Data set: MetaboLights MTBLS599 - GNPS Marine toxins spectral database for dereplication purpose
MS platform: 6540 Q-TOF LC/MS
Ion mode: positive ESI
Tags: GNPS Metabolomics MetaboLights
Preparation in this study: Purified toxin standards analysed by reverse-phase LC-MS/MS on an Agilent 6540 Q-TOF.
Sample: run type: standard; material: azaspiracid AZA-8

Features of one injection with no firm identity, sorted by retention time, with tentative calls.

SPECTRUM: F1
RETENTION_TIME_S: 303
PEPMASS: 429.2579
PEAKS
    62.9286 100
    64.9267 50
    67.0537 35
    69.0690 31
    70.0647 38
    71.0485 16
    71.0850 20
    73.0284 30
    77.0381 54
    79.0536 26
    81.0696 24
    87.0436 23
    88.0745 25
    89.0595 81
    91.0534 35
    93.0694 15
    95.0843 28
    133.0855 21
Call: Tentative composition C21H37N2O7+. The call may need more than this one scan.
Peak formulas, by exact mass: 67.0537: C5H7+; 69.0690: C5H9+; 70.0647: C4H8N+; 71.0485: C4H7O+; 71.0850: C5H11+; 73.0284: C3H5O2+; 77.0381: C6H5+; 79.0536: C6H7+; 81.0696: C6H9+; 87.0436: C4H7O2+; 89.0595: C4H9O2+; 91.0534: C7H7+; 93.0694: C7H9+; 133.0855: C6H13O3+

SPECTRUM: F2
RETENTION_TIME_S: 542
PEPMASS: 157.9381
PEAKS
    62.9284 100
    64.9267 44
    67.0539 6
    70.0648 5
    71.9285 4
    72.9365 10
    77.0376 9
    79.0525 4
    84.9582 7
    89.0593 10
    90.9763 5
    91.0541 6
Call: Likely inorganic or metal-containing ion.

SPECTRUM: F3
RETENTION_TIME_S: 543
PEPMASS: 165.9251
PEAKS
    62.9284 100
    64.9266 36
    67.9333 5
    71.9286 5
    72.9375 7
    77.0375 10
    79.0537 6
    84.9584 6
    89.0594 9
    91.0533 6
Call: Likely inorganic or metal-containing ion.

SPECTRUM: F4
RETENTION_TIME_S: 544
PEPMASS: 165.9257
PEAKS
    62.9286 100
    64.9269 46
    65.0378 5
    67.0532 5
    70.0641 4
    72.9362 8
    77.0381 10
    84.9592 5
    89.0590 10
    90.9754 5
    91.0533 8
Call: Likely inorganic or metal-containing ion.

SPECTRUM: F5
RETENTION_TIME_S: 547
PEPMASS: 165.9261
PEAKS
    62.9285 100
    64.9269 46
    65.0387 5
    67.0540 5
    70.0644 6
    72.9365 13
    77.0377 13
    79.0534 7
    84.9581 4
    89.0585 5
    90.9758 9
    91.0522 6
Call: Likely inorganic or metal-containing ion.

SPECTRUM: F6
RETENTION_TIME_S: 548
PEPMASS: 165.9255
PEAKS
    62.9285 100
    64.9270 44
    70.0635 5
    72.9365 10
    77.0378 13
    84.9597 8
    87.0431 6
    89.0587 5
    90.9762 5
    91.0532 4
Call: Likely inorganic or metal-containing ion.

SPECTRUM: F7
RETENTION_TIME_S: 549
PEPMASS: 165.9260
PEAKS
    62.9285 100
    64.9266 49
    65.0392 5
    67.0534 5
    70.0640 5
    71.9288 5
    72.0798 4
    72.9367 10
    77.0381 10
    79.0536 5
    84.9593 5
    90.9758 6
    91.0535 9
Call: Likely inorganic or metal-containing ion.

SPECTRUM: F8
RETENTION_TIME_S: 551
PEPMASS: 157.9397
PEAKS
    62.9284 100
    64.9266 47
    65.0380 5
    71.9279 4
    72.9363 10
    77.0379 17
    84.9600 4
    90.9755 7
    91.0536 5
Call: Likely inorganic or metal-containing ion.

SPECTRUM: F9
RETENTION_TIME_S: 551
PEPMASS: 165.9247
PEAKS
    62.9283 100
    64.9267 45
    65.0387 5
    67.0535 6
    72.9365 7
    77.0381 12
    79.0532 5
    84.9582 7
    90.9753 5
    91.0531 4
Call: Likely inorganic or metal-containing ion.

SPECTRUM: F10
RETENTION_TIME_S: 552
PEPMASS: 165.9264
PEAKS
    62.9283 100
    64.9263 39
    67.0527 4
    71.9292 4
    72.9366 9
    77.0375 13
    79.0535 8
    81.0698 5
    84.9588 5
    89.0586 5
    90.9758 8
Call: Likely inorganic or metal-containing ion.

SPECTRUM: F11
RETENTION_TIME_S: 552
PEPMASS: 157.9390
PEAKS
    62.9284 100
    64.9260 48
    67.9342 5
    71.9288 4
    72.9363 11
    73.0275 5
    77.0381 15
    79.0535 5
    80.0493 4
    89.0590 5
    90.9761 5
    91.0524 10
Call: Likely inorganic or metal-containing ion.

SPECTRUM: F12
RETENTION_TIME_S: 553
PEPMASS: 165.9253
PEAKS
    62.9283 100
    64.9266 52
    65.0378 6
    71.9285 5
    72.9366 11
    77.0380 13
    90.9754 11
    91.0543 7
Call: Likely inorganic or metal-containing ion.

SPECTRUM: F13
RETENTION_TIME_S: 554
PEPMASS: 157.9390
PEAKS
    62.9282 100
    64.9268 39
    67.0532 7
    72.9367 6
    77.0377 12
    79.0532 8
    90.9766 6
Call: Likely inorganic or metal-containing ion.

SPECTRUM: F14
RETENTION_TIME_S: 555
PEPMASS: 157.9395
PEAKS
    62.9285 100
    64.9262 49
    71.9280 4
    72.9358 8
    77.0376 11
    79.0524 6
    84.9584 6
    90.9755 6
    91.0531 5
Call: Likely inorganic or metal-containing ion.

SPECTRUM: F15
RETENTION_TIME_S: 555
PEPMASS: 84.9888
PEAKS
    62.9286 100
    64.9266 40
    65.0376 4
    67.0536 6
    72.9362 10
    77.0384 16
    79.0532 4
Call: Likely inorganic or metal-containing ion.

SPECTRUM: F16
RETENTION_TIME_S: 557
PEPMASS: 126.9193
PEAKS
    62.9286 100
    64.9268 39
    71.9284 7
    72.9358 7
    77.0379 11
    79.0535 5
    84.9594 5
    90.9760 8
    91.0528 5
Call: Likely inorganic or metal-containing ion.

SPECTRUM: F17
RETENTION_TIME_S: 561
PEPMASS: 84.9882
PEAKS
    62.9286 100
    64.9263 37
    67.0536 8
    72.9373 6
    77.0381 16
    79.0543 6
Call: Likely inorganic or metal-containing ion.

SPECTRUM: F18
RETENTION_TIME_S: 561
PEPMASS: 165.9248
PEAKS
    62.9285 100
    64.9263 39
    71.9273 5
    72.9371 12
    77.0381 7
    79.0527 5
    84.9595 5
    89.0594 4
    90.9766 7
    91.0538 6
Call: Likely inorganic or metal-containing ion.

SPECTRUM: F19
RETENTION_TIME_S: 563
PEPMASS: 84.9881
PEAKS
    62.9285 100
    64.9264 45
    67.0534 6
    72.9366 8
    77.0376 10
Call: Likely inorganic or metal-containing ion.

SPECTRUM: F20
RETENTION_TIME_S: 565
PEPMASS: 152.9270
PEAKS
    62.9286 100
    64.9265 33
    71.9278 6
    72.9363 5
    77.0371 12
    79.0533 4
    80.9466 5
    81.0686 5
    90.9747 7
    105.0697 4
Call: Likely inorganic or metal-containing ion.

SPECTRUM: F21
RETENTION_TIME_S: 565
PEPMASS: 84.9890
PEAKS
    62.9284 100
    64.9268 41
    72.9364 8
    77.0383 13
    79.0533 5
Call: Likely inorganic or metal-containing ion.

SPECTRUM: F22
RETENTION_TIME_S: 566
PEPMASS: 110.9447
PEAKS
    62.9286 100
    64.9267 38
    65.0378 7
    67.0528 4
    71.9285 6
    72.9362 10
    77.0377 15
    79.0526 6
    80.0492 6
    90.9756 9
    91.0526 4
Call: Likely inorganic or metal-containing ion. This scan alone may not settle the call.

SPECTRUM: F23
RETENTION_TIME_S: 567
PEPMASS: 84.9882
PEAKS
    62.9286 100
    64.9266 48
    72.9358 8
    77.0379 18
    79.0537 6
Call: Likely inorganic or metal-containing ion.

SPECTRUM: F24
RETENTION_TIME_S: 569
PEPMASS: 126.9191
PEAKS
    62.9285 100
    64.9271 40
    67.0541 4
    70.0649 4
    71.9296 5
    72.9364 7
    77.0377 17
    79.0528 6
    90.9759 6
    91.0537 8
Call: Likely inorganic or metal-containing ion.

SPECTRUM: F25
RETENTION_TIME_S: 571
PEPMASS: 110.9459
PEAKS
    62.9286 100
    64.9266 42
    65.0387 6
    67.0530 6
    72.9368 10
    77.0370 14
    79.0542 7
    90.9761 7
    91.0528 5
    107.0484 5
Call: Likely inorganic or metal-containing ion. This scan alone may not settle the call.
